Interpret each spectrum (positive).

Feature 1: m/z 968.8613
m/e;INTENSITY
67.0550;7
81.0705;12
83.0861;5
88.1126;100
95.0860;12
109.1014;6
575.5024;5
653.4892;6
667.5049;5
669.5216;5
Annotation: By mass alone: 109.1014 C8H13+, 95.0860 C7H11+, 88.1126 C5H14N+, 81.0705 C6H9+, 67.0550 C5H7+. Elutes at 771 s.

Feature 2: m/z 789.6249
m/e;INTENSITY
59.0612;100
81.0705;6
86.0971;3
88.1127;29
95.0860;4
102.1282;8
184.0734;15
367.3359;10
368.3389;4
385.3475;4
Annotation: By mass alone: 102.1282 C6H16N+, 88.1127 C5H14N+, 81.0705 C6H9+, 59.0612 C2H7N2+. Elutes at 713 s.

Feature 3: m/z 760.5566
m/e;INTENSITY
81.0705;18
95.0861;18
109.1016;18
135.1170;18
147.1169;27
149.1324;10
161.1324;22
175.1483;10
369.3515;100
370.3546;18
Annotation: By mass alone: 147.1169 C11H15+, 135.1170 C10H15+, 109.1016 C8H13+, 95.0861 C7H11+, 81.0705 C6H9+. Elutes at 764 s.

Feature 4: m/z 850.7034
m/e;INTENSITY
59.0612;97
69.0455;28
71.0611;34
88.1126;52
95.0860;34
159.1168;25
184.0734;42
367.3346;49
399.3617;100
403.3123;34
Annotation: By mass alone: 95.0860 C7H11+, 88.1126 C5H14N+, 71.0611 C3H7N2+, 69.0455 C3H5N2+, 59.0612 C2H7N2+. Elutes at 744 s.

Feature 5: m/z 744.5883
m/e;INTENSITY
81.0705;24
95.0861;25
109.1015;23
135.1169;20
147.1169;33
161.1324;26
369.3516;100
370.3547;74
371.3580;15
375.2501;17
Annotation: By mass alone: 147.1169 C11H15+, 135.1169 C10H15+, 109.1015 C8H13+, 95.0861 C7H11+, 81.0705 C6H9+. Elutes at 711 s.

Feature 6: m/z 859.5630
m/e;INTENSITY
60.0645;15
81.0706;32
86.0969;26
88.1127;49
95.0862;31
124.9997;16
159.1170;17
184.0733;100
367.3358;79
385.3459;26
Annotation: By mass alone: 159.1170 C12H15+, 95.0862 C7H11+, 88.1127 C5H14N+, 86.0969 C5H12N+, 81.0706 C6H9+. Elutes at 707 s.

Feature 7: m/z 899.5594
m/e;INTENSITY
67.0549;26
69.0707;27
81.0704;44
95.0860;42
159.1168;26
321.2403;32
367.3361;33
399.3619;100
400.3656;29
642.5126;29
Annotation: Tentative composition C46H75N8O10+. The call may need more than this one scan. Estimated probability 0.60. Elutes at 748 s.
Peak formulas, by exact mass: 67.0549 = C5H7+; 69.0707 = C5H9+; 81.0704 = C6H9+; 95.0860 = C7H11+; 159.1168 = C12H15+

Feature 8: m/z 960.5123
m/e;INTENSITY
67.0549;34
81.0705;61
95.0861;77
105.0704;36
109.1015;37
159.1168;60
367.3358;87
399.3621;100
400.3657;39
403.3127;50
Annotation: By mass alone: 109.1015 C8H13+, 105.0704 C8H9+, 95.0861 C7H11+, 81.0705 C6H9+, 67.0549 C5H7+. Elutes at 709 s.

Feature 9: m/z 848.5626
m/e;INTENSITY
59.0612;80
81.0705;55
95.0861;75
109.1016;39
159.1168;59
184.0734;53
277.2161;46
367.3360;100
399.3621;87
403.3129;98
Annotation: By mass alone: 109.1016 C8H13+, 95.0861 C7H11+, 81.0705 C6H9+, 59.0612 C2H7N2+. Elutes at 727 s.

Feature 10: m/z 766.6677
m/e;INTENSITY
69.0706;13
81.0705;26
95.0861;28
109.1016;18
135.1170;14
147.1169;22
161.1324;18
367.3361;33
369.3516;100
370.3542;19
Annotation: C50H88NO4+; most likely C50H84O4 as [M+NH4]+. No structure assigned. Estimated probability 0.76. Elutes at 712 s.
Peak formulas, by exact mass: 69.0706 = C5H9+; 81.0705 = C6H9+; 95.0861 = C7H11+; 109.1016 = C8H13+; 135.1170 = C10H15+; 147.1169 = C11H15+; 161.1324 = C12H17+; 367.3361 = C27H43+; 369.3516 = C27H45+

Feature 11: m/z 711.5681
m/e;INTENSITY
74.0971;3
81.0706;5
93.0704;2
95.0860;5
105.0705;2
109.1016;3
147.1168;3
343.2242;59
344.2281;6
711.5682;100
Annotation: A weak lead: CE 20:4;O, C47H76O3, [M+Na]+. Estimated probability 0.51. Elutes at 728 s.
Peak formulas, by exact mass: 81.0706 = C6H9+; 95.0860 = C7H11+; 109.1016 = C8H13+; 147.1168 = C11H15+; 343.2242 = C20H32NaO3+; 711.5682 = precursor

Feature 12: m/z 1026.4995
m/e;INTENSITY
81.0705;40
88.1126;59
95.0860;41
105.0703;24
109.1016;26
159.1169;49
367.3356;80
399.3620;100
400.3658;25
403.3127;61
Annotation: By mass alone: 109.1016 C8H13+, 105.0703 C8H9+, 95.0860 C7H11+, 88.1126 C5H14N+, 81.0705 C6H9+. Elutes at 721 s.

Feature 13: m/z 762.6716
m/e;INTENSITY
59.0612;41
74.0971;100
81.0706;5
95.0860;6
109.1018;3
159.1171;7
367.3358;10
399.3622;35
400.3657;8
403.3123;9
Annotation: By mass alone: 159.1171 C12H15+, 95.0860 C7H11+, 81.0706 C6H9+, 74.0971 C4H12N+, 59.0612 C2H7N2+. Elutes at 730 s.

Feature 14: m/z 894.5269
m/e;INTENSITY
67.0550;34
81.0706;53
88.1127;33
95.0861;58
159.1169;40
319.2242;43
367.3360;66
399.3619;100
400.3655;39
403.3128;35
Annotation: By mass alone: 95.0861 C7H11+, 88.1127 C5H14N+, 81.0706 C6H9+, 67.0550 C5H7+. Elutes at 719 s.

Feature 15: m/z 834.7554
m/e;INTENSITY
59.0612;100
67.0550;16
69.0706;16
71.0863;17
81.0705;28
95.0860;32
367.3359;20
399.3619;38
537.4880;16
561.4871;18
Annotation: Ion formula C52H100NO6+; adduct and structure open. Class: Glycerolipids. Estimated probability 0.97. Elutes at 775 s.
Peak formulas, by exact mass: 67.0550 = C5H7+; 69.0706 = C5H9+; 71.0863 = C5H11+; 81.0705 = C6H9+; 95.0860 = C7H11+; 367.3359 = C27H43+; 399.3619 = C28H47O+; 537.4880 = C34H65O4+; 561.4871 = C36H65O4+

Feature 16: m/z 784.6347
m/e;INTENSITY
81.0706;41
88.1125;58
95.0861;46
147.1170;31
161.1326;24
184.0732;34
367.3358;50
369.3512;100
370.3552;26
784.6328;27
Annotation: By mass alone: 161.1326 C12H17+, 147.1170 C11H15+, 95.0861 C7H11+, 88.1125 C5H14N+, 81.0706 C6H9+. Elutes at 748 s.

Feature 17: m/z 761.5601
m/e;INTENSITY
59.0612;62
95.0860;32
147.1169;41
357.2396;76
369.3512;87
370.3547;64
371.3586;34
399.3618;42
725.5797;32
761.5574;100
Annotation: A weak lead: SM 39:7;O2, C44H77N2O6P, [M+H]+. Estimated probability 0.51. Elutes at 748 s.
Peak formulas, by exact mass: 59.0612 = C2H7N2+; 95.0860 = C7H11+; 147.1169 = C11H15+; 761.5574 = precursor

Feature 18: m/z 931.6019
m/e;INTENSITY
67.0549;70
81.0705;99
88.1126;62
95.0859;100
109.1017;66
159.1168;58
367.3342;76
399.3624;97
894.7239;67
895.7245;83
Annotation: By mass alone: 109.1017 C8H13+, 95.0859 C7H11+, 88.1126 C5H14N+, 81.0705 C6H9+, 67.0549 C5H7+. Elutes at 713 s.

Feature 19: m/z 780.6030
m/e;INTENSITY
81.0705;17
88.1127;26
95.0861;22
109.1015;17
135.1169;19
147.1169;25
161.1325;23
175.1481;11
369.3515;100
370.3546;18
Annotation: By mass alone: 147.1169 C11H15+, 135.1169 C10H15+, 109.1015 C8H13+, 95.0861 C7H11+, 88.1127 C5H14N+, 81.0705 C6H9+. Elutes at 741 s.

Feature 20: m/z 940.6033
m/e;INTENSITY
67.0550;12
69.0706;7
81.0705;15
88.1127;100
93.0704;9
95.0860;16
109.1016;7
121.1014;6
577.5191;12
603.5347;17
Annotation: By mass alone: 121.1014 C9H13+, 109.1016 C8H13+, 95.0860 C7H11+, 93.0704 C7H9+, 88.1127 C5H14N+, 81.0705 C6H9+, 69.0706 C5H9+, 67.0550 C5H7+. Elutes at 744 s.

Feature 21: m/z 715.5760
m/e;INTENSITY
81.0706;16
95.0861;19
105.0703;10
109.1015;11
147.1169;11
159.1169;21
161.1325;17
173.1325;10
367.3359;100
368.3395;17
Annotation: Formula candidates: C41H79O9+ (score 0.12, explains 94%); C40H80N2O6P+ (score 0.08, explains 100%). By mass alone: 147.1169 C11H15+, 109.1015 C8H13+, 105.0703 C8H9+, 95.0861 C7H11+, 81.0706 C6H9+. Elutes at 760 s.

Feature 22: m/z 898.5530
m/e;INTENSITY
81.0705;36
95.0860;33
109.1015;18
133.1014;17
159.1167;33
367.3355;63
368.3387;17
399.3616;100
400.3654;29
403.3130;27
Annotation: By mass alone: 133.1014 C10H13+, 109.1015 C8H13+, 95.0860 C7H11+, 81.0705 C6H9+. Elutes at 739 s.

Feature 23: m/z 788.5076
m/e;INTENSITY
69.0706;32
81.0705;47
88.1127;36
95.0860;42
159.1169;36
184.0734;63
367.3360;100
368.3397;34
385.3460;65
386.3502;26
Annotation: By mass alone: 159.1169 C12H15+, 95.0860 C7H11+, 88.1127 C5H14N+, 81.0705 C6H9+, 69.0706 C5H9+. Elutes at 707 s.

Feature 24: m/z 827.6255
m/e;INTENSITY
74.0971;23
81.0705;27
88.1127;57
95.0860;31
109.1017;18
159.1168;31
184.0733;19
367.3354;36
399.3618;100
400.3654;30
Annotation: By mass alone: 109.1017 C8H13+, 95.0860 C7H11+, 88.1127 C5H14N+, 81.0705 C6H9+, 74.0971 C4H12N+. Elutes at 743 s.

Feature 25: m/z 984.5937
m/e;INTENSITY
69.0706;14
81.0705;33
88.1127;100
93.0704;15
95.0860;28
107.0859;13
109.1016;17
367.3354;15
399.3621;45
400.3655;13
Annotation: By mass alone: 109.1016 C8H13+, 107.0859 C8H11+, 95.0860 C7H11+, 93.0704 C7H9+, 88.1127 C5H14N+, 81.0705 C6H9+, 69.0706 C5H9+. Elutes at 708 s.

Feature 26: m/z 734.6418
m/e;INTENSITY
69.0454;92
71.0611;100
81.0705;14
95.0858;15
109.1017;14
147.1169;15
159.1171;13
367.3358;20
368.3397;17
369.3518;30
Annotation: Tentative composition C49H84NO3+. A better scan would help confirm this. Much of the strong signal is not assigned to this ion. Elutes at 734 s.

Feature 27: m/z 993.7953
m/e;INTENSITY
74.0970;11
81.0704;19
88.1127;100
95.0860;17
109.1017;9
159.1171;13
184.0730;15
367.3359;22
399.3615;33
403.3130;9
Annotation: By mass alone: 159.1171 C12H15+, 109.1017 C8H13+, 95.0860 C7H11+, 88.1127 C5H14N+, 81.0704 C6H9+, 74.0970 C4H12N+. Elutes at 723 s.

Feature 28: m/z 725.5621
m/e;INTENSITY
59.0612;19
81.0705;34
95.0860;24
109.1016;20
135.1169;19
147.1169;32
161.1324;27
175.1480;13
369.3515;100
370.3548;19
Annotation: By mass alone: 147.1169 C11H15+, 135.1169 C10H15+, 109.1016 C8H13+, 95.0860 C7H11+, 81.0705 C6H9+, 59.0612 C2H7N2+. Elutes at 710 s.

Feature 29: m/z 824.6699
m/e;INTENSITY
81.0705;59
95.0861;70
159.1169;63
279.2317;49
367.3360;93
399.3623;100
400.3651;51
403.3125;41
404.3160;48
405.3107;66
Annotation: By mass alone: 95.0861 C7H11+, 81.0705 C6H9+. Elutes at 742 s.

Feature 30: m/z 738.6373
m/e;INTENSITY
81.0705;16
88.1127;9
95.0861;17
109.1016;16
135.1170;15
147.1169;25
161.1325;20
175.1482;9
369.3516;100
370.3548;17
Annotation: [M+NH4]+ of C48H80O4; a weak lead is CCCCCC1CCC(C2CCC(OC(=O)CCC(=O)OC3CCC4(C)C(=CCC5C4CCC4(C)C(C(C)CCCC(C)C)CCC54)C3)CC2)CC1 or something close to it. Class: Steroids and steroid derivatives. Estimated probability 0.51. Elutes at 712 s.
Peak formulas, by exact mass: 81.0705 = C6H9+; 95.0861 = C7H11+; 109.1016 = C8H13+; 135.1170 = C10H15+; 147.1169 = C11H15+; 161.1325 = C12H17+; 175.1482 = C13H19+; 369.3516 = C27H45+
Structure candidates for C48H80O4 [M+NH4]+, most likely first: 22% CCCCCC1CCC(C2CCC(OC(=O)CCC(=O)OC3CCC4(C)C(=CCC5C4CCC4(C)C(C(C)CCCC(C)C)CCC54)C3)CC2)CC1; 3% CCCCCc1cc(CO)c(CCCCCCCCCCC(=O)OC2CCC3(C)C(=CCC4C3CCC3(C)C(C(C)CCCC(C)C)CCC43)C2)o1 (in silico); 75% not listed

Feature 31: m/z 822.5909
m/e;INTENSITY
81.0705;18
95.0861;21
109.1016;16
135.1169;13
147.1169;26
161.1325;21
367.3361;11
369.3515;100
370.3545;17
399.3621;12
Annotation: By mass alone: 147.1169 C11H15+, 135.1169 C10H15+, 109.1016 C8H13+, 95.0861 C7H11+, 81.0705 C6H9+. Elutes at 720 s.

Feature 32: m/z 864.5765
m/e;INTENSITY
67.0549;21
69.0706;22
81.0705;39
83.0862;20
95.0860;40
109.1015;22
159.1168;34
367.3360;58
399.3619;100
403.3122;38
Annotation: By mass alone: 109.1015 C8H13+, 95.0860 C7H11+, 83.0862 C6H11+, 81.0705 C6H9+, 69.0706 C5H9+, 67.0549 C5H7+. Elutes at 784 s.

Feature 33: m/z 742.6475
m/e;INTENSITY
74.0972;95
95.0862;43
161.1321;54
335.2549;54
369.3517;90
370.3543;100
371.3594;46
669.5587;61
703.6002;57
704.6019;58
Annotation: Tentative composition C51H84NO2+. Estimated probability 0.77. Elutes at 773 s.
Peak formulas, by exact mass: 95.0862 = C7H11+; 161.1321 = C12H17+; 369.3517 = C27H45+; 669.5587 = C47H73O2+ (loss of C4H11N)

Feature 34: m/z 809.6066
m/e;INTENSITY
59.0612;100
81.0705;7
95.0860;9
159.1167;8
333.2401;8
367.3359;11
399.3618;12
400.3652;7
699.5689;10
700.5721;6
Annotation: By mass alone: 95.0860 C7H11+, 81.0705 C6H9+, 59.0612 C2H7N2+. Elutes at 744 s.

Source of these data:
Species: Homo sapiens
Study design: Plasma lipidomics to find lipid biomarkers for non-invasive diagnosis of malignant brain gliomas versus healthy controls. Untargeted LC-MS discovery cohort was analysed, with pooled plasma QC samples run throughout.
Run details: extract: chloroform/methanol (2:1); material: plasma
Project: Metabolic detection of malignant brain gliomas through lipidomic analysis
